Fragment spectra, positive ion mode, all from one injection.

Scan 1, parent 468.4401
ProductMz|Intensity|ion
81.0716|29|
85.0653|19|C5H9O+
123.1175|40|C9H15+
128.0659|27|
145.9644|18|
155.0079|67|
161.1337|20|
183.0407|35|
203.1889|22|
209.0507|22|
265.2510|26|C18H33O+
307.2383|20|
311.2929|170|C20H39O2+
312.2981|51|
328.3251|43|
335.1626|18|
339.2868|48|C21H39O3+
340.2885|82|
341.2920|32|
368.3045|36|
368.3516|401|C23H46NO2+
369.3600|92|
370.3586|29|
412.3725|18|
448.2928|41|
465.3106|28|
466.3484|21|
468.4382|999|precursor
Interpretation: Ion formula probably C29H58NO3+. Estimated probability 0.78. Eluted at 9.4 min.
Candidates for C29H57NO3 [M+H]+, with the chance of each: CCCCCCCCCCCCCCCCCC(=O)OCCN1C(C)(C)CC(O)CC1(C)C 19%; CCCCCCCCCCCCCCCCCCOC(=O)CN1C(C)(C)CC(O)CC1(C)C 5%; not listed 76%

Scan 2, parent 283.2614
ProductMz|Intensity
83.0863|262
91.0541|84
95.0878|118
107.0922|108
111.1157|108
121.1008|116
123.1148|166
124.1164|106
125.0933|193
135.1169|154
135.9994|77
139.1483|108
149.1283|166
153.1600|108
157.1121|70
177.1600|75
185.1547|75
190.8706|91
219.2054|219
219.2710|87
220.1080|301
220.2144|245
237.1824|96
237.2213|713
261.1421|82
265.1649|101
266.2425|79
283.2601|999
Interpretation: Probably FA 16:1 ethyl ester, C18H34O2, as [M+H]+. Eluted at 9.4 min.

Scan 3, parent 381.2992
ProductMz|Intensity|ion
81.0696|85|C6H9+
93.0704|93|C7H9+
95.0860|175|C7H11+
96.0912|62|
109.0988|62|
121.1016|162|C9H13+
131.0864|85|C10H11+
137.1301|79|
145.0989|102|
149.1314|80|C11H17+
161.1335|64|
163.1468|150|C12H19+
173.1277|86|
175.1487|82|C13H19+
177.1609|99|
187.1476|139|C14H19+
189.1609|59|
191.1814|178|
207.1752|64|C14H23O+
237.1894|67|
271.2395|319|C20H31+
289.2492|864|C20H33O+ loss of C3H8O3
290.2517|179|
307.2568|102|
363.2795|208|
364.2963|78|
379.2802|98|
381.2981|999|precursor
Interpretation: Tentatively the lipid MG 20:3 (C23H40O4, [M+H]+). This scan alone may not settle the call. Estimated probability 0.63. Eluted at 9.4 min.

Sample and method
Species: Mus musculus
Mass spectrometer: maXis
Antibiotics: none
Extract: ethanol-water (9:1)
Treatment: high-fat diet
Time: 11 months
Method: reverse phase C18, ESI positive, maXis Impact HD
Genotype: wild type
Strain: C57Bl/6
Health: NASH, obesity, HCC
Material: feces
Dataset: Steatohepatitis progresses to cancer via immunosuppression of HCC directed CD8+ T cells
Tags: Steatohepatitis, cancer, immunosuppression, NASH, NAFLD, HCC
